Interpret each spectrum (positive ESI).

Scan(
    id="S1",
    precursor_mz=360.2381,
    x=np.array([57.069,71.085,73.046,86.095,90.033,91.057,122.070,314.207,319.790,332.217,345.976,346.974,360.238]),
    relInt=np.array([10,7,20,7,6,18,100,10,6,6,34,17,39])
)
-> [M+H]+ of C19H29N5O2; best candidate, uncertain: Gepirone, CC1(C)CC(=O)N(CCCCN2CCN(c3ncccn3)CC2)C(=O)C1. Confidence 0.67. Retention time: 10.9 min.
Possible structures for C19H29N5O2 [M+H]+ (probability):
Gepirone, CC1(C)CC(=O)N(CCCCN2CCN(c3ncccn3)CC2)C(=O)C1, p=0.67
none of these, p=0.33
Annotated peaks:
57.069 = C4H9+
71.085 = C5H11+
86.095 = C5H12N+
90.033 = C6H4N+
122.070 = C6H8N3+
360.238 = C19H30N5O2+ (precursor)

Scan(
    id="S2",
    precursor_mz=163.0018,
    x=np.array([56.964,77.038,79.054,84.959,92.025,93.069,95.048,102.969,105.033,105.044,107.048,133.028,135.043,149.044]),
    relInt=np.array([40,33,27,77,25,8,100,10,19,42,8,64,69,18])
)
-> Probably not a sample metabolite as such: calcium adduct ion, CaC2H7N2O4+. Confidence 0.62. Retention time: 10.9 min.

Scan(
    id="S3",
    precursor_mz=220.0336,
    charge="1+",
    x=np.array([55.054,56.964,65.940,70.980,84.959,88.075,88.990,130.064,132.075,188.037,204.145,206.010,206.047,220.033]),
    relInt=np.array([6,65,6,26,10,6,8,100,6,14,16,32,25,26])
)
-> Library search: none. No confident formula. Retention time: 11.2 min.

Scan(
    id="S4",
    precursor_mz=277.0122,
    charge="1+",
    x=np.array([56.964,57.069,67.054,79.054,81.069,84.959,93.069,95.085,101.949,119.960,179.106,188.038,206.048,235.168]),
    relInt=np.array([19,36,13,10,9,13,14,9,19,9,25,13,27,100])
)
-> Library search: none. No confident formula. Low-mass fragments fit 81.069 C6H9+, 79.054 C6H7+, 67.054 C5H7+, 57.069 C4H9+. Retention time: 11.2 min.

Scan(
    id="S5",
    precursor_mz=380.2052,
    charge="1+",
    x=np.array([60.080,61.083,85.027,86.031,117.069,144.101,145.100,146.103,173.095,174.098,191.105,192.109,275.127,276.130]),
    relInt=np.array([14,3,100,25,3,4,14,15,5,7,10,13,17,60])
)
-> Ion C20H30NO6+, likely [M+H]+ of C20H29NO6; structure open. Class: Fatty Acyls. Confidence 0.76. Retention time: 11.2 min.
Annotated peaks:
60.080 = C3H10N+
85.027 = C4H5O2+
144.101 = C7H14NO2+
145.100 = C11H13+
173.095 = C12H13O+
191.105 = C12H15O2+
275.127 = C16H19O4+

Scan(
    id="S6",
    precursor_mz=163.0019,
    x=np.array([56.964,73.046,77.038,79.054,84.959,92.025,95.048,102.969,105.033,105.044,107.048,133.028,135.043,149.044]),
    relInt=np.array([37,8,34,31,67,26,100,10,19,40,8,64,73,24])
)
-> Probably not a sample metabolite as such: calcium adduct ion, CaC2H7N2O4+. Confidence 0.62. Retention time: 11.4 min.

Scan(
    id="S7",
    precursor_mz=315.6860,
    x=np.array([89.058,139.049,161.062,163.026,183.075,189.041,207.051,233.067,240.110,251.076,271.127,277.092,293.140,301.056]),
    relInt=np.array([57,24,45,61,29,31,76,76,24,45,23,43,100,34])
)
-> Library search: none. No confident formula. Retention time: 11.5 min.

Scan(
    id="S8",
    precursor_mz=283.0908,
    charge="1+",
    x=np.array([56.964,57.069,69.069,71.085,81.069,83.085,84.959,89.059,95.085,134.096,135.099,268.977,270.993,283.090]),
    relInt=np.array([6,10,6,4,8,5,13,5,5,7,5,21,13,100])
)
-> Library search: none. No confident formula. Low-mass fragments fit 95.085 C7H11+, 89.059 C4H9O2+, 83.085 C6H11+, 81.069 C6H9+, 71.085 C5H11+, 69.069 C5H9+, 57.069 C4H9+. Commonly read as 89.059 (polyethylene glycol unit), though other structures fit. Retention time: 11.5 min.

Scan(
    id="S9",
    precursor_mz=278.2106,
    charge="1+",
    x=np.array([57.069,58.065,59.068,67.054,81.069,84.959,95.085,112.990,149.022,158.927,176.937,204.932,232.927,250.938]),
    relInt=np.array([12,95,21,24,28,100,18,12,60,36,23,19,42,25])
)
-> Ion C17H28NO2+, likely [M+H]+ of C17H27NO2; structure open. Some main peaks are unassigned, so the spectrum may be mixed. Retention time: 11.6 min.

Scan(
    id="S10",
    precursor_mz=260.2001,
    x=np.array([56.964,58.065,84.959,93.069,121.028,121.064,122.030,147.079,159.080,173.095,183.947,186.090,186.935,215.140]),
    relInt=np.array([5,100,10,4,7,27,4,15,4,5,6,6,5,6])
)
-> [M+H-H2O]+ of C17H27NO2, probably Venlafaxine, COc1ccc(C(CN(C)C)C2(O)CCCCC2)cc1. Confidence 0.76. Retention time: 11.6 min.
Possible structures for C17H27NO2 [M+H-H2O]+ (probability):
Venlafaxine, COc1ccc(C(CN(C)C)C2(O)CCCCC2)cc1, p=0.76
COc1cccc(C2(O)CCC(C)CC2CN(C)C)c1, p=0.07
none of these, p=0.17
Annotated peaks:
58.065 = C3H8N+ dimethyliminium
121.064 = C8H9O+
147.079 = C10H11O+
173.095 = C12H13O+

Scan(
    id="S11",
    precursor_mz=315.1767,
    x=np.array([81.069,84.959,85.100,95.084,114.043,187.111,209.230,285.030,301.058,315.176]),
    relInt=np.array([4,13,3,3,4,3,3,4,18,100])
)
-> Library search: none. No confident formula. Low-mass fragments fit 85.100 C6H13+, 81.069 C6H9+. Retention time: 11.6 min.

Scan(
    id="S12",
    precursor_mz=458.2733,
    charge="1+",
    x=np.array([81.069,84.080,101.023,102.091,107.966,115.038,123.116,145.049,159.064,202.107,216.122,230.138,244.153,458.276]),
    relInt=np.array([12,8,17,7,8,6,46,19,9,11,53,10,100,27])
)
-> [M+H]+ of C23H39NO8; best candidate, uncertain: CCCOC(=O)CCC(=O)OC1CC(C)(C)N(CCOC(=O)CCC(=O)OC)C(C)(C)C1. Class: Carboxylic acids and derivatives. Confidence 0.62. Retention time: 11.7 min.
Possible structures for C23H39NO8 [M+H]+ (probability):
CCCOC(=O)CCC(=O)OC1CC(C)(C)N(CCOC(=O)CCC(=O)OC)C(C)(C)C1, p=0.62
none of these, p=0.38
Annotated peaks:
81.069 = C6H9+
84.080 = C5H10N+
101.023 = C4H5O3+
102.091 = C5H12NO+
115.038 = C5H7O3+
123.116 = C9H15+
145.049 = C6H9O4+
159.064 = C7H11O4+
202.107 = C9H16NO4+
216.122 = C10H18NO4+
230.138 = C11H20NO4+
244.153 = C12H22NO4+
458.276 = C23H40NO8+ (precursor)

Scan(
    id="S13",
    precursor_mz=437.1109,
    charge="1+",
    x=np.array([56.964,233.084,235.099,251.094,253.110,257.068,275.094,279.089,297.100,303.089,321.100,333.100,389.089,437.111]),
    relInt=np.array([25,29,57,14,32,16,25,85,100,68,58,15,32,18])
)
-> Reads as metal adduct ion. Confidence 0.60. Retention time: 11.9 min.

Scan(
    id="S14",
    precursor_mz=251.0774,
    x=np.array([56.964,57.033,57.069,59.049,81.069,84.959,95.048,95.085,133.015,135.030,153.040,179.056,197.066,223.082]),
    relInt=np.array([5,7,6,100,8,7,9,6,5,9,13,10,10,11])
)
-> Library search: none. No confident formula. Precursor loses CO to 223.082. Low-mass fragments fit 95.085 C7H11+, 95.048 C6H7O+, 81.069 C6H9+, 59.049 C3H7O+, 57.069 C4H9+, 57.033 C3H5O+. Retention time: 11.9 min.

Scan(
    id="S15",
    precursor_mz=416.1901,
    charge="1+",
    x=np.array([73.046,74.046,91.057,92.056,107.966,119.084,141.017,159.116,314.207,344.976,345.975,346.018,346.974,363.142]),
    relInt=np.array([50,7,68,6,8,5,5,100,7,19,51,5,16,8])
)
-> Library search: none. No confident formula. Low-mass fragments fit 159.116 C12H15+, 119.084 C9H11+. Retention time: 11.9 min.

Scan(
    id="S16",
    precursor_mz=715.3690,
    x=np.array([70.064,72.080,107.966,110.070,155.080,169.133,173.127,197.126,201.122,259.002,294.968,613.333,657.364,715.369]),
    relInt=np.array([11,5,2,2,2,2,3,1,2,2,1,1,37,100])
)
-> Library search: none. No confident formula. Low-mass fragments fit 173.127 C8H17N2O2+, 155.080 C7H11N2O2+, 110.070 C5H8N3+, 72.080 C4H10N+, 70.064 C4H8N+. Commonly read as 70.064 (proline immonium), though other structures fit. Retention time: 12.0 min.

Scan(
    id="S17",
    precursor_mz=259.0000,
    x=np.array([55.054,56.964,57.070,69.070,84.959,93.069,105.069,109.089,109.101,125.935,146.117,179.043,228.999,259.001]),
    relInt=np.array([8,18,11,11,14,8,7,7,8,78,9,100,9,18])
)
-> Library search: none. No confident formula. Precursor loses SO3 to 179.043. Low-mass fragments fit 57.070 C4H9+, 55.054 C4H7+. Retention time: 12.0 min.

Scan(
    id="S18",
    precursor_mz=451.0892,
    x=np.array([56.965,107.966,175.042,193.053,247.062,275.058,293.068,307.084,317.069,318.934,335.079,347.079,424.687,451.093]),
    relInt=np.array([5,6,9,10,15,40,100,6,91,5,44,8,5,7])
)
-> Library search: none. Ranked ion formulas (unconfirmed): C18H19N4O8S+, score 0.09. Precursor loses C6H8O6 to 275.058. Retention time: 12.0 min.

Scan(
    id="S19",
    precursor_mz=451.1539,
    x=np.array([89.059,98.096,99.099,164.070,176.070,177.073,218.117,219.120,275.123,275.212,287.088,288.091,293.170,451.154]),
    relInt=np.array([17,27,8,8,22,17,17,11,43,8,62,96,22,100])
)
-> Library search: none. No confident formula. Low-mass fragments fit 98.096 C6H12N+, 89.059 C4H9O2+. Commonly read as 89.059 (polyethylene glycol unit), though other structures fit. Retention time: 12.3 min.

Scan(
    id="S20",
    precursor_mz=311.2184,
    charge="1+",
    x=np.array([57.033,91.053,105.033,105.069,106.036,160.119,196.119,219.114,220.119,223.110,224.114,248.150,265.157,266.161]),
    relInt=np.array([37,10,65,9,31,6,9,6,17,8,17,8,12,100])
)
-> The ion is C21H28NO+. The selected precursor is its M+1 isotope peak. Retention time: 12.3 min.

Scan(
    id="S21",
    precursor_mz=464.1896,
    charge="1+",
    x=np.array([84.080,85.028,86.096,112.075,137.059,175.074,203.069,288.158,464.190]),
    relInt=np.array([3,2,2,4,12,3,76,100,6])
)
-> The ion is C23H30NO9+. Retention time: 12.3 min.

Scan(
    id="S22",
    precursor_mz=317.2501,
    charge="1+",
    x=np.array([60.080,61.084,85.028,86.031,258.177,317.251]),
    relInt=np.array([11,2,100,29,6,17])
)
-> The ion is C17H34NO4+. Class: Fatty Acyls. The selected precursor is its M+1 isotope peak. Confidence 0.90. Retention time: 12.3 min.

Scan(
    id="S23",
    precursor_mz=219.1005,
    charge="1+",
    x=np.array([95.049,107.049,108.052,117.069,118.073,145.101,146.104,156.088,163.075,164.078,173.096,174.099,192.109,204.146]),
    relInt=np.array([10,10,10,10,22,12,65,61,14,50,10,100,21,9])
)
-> The ion is C13H15O3+. This scan alone may not settle the call. Some main peaks are unassigned, so the spectrum may be mixed. Retention time: 12.4 min.

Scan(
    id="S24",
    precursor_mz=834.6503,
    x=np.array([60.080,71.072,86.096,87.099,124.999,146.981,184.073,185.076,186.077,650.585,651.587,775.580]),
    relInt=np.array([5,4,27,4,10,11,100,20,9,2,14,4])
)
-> The ion is C47H91N2NaO6P+. Class: Sphingolipids. The selected precursor is its M+1 isotope peak. Confidence 0.95. Retention time: 12.6 min.

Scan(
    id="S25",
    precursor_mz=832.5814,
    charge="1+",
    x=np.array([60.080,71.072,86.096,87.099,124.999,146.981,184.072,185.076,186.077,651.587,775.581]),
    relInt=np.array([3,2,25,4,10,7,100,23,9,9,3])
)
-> Likely the lipid PC 40:7 (C48H82NO8P, [M+H]+). Confidence 0.90. Retention time: 12.7 min.
Annotated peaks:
86.096 = C5H12N+
124.999 = C2H6O4P+
184.072 = C5H15NO4P+
651.587 = C41H79O5+

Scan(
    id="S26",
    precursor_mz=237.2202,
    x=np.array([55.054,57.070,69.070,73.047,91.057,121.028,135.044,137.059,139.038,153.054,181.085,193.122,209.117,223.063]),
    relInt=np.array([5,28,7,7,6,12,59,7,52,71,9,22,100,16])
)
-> Ion formula probably C16H29O+. The call may need more than this one scan. Some main peaks are unassigned, so the spectrum may be mixed. Retention time: 12.9 min.

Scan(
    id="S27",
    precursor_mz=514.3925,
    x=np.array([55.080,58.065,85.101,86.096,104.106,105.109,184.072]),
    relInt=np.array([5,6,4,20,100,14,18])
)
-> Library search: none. No confident formula. Low-mass fragments fit 104.106 C5H14NO+, 86.096 C5H12N+, 58.065 C3H8N+. Commonly read as 104.106 (choline), though other structures fit. Retention time: 12.9 min.

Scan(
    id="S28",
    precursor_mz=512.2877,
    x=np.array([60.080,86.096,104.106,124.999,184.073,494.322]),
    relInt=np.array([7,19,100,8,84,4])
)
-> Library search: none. Ranked ion formulas (unconfirmed): C23H48NO7P2+, score 0.41. Low-mass fragments fit 104.106 C5H14NO+, 86.096 C5H12N+, 60.080 C3H10N+. Commonly read as 104.106 (choline), though other structures fit. Retention time: 12.9 min.

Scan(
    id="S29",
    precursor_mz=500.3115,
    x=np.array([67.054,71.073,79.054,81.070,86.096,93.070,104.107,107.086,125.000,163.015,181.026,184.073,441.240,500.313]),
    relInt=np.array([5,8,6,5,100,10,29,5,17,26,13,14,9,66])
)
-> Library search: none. No confident formula. Low-mass fragments fit 93.070 C7H9+, 86.096 C5H12N+, 81.070 C6H9+. Retention time: 12.9 min.

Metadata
Source: Homo sapiens
Acquired on: Orbitrap Fusion Lumos
Study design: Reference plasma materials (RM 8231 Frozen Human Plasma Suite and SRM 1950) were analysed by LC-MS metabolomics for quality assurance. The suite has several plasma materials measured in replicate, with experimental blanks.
Run details: extract: cold ethanol protein precipitation; method: C18 HSS T3, positive mode; material: plasma (NIST RM 8231 suite); group: suite 2 material B
Title: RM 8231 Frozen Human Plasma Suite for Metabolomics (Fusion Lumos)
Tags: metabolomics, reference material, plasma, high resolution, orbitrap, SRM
